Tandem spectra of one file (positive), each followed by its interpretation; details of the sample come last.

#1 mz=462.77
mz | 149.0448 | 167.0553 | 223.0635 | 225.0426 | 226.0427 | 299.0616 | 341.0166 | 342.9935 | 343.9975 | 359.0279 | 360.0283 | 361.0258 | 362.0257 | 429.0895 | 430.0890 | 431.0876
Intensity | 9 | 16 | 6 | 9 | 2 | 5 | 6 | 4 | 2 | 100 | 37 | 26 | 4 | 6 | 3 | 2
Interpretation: Reads as siloxane background ion. Estimated probability 0.95. Retention 531 s.

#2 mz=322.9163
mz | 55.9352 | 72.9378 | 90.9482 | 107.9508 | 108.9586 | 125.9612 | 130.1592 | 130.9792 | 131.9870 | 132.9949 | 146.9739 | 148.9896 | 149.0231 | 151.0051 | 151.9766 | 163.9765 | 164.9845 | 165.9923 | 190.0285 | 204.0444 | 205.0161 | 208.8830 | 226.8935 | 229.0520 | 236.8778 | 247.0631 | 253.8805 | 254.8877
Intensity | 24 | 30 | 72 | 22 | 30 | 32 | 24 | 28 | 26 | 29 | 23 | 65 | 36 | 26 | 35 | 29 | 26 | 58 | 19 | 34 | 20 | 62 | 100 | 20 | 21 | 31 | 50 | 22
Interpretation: Reads as inorganic or metal-containing ion. Estimated probability 0.65. Retention 532 s.

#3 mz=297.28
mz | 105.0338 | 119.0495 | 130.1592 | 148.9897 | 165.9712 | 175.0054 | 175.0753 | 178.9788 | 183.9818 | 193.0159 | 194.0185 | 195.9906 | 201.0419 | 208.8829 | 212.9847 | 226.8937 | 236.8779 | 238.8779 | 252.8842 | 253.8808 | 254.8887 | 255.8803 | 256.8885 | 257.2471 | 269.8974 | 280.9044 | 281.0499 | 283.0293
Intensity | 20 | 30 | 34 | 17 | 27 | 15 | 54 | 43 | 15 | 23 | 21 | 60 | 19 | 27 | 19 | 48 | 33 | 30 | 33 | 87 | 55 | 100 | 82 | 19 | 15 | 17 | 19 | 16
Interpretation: No confident formula. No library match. Retention 533 s.

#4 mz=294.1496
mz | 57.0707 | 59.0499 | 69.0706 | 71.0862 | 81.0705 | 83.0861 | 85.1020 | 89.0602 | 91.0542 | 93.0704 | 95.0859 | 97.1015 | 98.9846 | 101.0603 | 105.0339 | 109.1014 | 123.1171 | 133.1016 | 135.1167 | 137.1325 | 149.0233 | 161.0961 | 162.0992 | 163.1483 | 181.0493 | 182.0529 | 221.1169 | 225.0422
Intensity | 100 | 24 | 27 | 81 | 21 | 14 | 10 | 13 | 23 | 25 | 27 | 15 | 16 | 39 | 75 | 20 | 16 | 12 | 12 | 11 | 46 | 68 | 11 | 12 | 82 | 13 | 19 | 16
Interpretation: Small ions: 137.1325 C10H17+, 133.1016 C10H13+, 123.1171 C9H15+, 109.1014 C8H13+, 101.0603 C5H9O2+, 97.1015 C7H13+, 95.0859 C7H11+, 93.0704 C7H9+, 91.0542 C7H7+, 89.0602 C4H9O2+, 85.1020 C6H13+, 83.0861 C6H11+, 81.0705 C6H9+, 71.0862 C5H11+, 69.0706 C5H9+, 59.0499 C3H7O+, 57.0707 C4H9+. No confident formula. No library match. Retention 533 s.

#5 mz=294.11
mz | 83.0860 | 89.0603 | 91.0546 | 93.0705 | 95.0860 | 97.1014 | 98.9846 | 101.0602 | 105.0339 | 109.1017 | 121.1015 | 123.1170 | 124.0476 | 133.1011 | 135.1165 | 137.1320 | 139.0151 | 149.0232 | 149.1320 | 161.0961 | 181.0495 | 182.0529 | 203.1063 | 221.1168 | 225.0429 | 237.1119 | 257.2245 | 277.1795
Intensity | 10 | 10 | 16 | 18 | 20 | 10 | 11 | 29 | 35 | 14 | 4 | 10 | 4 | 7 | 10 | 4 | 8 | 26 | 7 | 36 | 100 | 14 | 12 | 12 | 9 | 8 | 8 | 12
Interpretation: Likely iron adduct ion: FeC9H24N3O4+. This scan alone may not settle the call. Estimated probability 0.88. Retention 534 s.

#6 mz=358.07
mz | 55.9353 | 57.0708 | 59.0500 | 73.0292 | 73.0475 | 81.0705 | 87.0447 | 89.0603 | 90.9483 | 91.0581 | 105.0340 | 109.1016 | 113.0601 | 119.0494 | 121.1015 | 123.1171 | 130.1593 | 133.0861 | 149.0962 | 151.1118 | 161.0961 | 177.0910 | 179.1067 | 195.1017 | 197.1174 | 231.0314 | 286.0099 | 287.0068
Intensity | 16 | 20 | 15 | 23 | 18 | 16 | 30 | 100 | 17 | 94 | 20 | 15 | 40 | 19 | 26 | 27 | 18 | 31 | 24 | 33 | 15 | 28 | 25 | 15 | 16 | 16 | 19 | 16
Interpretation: Small ions: 133.0861 C6H13O3+, 130.1593 C8H20N+, 123.1171 C9H15+, 121.1015 C9H13+, 113.0601 C6H9O2+, 109.1016 C8H13+, 89.0603 C4H9O2+, 87.0447 C4H7O2+, 81.0705 C6H9+, 73.0292 C3H5O2+, 59.0500 C3H7O+. No confident formula. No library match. Retention 535 s.

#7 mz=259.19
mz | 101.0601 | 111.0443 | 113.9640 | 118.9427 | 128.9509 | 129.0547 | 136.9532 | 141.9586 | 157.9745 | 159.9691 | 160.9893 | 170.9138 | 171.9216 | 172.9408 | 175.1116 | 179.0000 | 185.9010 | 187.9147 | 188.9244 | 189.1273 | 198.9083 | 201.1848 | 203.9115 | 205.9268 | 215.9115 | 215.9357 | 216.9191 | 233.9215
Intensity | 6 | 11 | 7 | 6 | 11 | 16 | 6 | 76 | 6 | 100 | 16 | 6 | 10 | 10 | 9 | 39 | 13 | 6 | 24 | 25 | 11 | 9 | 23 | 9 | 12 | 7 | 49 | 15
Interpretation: Small ions: 101.0601 C5H9O2+. No confident formula. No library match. Retention 535 s.

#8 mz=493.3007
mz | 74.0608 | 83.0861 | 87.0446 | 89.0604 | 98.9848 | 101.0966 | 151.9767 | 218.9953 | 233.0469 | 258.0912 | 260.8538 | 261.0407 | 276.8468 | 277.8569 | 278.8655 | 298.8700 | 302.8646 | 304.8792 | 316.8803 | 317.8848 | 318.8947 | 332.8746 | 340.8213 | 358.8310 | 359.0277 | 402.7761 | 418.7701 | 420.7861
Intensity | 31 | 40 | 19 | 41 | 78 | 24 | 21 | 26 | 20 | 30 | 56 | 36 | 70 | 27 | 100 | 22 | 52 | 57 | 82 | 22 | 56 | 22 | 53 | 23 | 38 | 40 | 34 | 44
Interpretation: Small ions: 101.0966 C6H13O+, 89.0604 C4H9O2+, 87.0446 C4H7O2+, 83.0861 C6H11+, 74.0608 C3H8NO+. No confident formula. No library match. Retention 536 s.

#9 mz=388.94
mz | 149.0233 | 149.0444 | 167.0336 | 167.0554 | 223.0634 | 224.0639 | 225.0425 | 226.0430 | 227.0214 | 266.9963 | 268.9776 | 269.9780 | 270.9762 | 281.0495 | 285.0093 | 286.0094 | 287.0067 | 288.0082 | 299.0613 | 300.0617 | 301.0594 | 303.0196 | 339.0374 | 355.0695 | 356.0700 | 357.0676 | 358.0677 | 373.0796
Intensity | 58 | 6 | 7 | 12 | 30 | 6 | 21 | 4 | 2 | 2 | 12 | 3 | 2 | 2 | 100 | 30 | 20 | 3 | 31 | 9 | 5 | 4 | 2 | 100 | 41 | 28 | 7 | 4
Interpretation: Reads as siloxane background ion. Estimated probability 0.95. Retention 536 s.

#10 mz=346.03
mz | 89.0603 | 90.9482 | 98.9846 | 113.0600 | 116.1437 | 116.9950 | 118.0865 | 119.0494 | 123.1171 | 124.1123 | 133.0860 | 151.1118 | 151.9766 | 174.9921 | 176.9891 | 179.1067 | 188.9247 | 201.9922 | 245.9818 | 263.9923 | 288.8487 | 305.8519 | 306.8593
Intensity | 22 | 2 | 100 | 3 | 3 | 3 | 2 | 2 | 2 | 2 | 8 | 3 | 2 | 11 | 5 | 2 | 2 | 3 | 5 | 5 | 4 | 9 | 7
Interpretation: Small ions: 89.0603 C4H9O2+. No confident formula. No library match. Retention 538 s.

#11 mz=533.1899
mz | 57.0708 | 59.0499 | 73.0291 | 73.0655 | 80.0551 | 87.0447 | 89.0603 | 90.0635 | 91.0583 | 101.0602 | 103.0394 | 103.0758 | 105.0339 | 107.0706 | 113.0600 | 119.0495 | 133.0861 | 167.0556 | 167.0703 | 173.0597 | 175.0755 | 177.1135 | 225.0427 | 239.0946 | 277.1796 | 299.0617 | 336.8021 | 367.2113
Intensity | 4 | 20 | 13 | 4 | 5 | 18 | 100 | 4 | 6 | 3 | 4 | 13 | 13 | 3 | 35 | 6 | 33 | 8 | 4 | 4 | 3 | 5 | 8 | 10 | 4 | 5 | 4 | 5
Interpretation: Small ions: 113.0600 C6H9O2+, 103.0758 C5H11O2+, 89.0603 C4H9O2+, 87.0447 C4H7O2+, 73.0291 C3H5O2+, 59.0499 C3H7O+. No confident formula. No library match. Retention 538 s.

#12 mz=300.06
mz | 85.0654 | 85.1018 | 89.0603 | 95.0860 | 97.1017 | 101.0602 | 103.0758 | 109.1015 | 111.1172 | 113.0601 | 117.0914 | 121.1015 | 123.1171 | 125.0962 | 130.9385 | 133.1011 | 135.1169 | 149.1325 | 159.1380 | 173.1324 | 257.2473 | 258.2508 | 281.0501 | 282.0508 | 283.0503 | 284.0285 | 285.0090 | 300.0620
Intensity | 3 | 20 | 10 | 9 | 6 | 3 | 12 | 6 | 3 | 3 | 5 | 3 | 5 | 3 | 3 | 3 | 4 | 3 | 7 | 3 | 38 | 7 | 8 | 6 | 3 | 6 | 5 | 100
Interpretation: Small ions: 113.0601 C6H9O2+, 97.1017 C7H13+, 95.0860 C7H11+, 89.0603 C4H9O2+, 85.1018 C6H13+, 85.0654 C5H9O+. No confident formula. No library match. Retention 539 s.

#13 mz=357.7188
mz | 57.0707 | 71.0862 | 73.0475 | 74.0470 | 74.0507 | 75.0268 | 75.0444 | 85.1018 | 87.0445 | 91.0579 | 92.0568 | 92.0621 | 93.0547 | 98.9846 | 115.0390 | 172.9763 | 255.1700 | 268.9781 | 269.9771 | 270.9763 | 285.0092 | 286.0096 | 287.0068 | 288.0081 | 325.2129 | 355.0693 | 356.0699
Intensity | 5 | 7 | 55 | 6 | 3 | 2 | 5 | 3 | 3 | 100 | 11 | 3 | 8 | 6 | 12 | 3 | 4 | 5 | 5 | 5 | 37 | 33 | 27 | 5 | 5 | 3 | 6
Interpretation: Small ions: 115.0390 C5H7O3+, 93.0547 C3H9O3+, 75.0444 C3H7O2+, 71.0862 C5H11+, 57.0707 C4H9+. No confident formula. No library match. Retention 539 s.

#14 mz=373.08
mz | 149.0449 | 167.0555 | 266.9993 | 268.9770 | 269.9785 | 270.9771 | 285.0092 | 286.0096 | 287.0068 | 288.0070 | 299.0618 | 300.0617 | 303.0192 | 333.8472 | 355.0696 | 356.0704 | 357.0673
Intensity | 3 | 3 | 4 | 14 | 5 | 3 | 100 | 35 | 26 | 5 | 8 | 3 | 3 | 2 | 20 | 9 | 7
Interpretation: Reads as siloxane background ion. Estimated probability 0.95. Retention 541 s.

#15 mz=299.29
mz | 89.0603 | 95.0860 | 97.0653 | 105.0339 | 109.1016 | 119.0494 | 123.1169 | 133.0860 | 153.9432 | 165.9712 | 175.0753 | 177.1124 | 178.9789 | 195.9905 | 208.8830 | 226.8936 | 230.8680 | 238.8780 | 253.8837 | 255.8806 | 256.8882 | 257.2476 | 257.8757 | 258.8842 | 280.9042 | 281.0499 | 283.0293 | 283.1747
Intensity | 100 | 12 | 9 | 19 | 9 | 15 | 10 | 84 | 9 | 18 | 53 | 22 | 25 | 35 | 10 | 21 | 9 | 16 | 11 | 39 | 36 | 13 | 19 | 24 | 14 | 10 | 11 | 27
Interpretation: Small ions: 97.0653 C6H9O+, 95.0860 C7H11+, 89.0603 C4H9O2+. No confident formula. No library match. Retention 541 s.

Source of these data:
Source: Theonella swinhoei
Instrument: Q Exactive
Preparation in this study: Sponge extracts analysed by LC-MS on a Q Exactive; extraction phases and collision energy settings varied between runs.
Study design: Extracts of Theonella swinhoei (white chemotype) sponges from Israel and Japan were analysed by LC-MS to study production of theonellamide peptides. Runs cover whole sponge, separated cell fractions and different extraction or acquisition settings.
Project: Theonella swinhoei (white chemotype)
Repository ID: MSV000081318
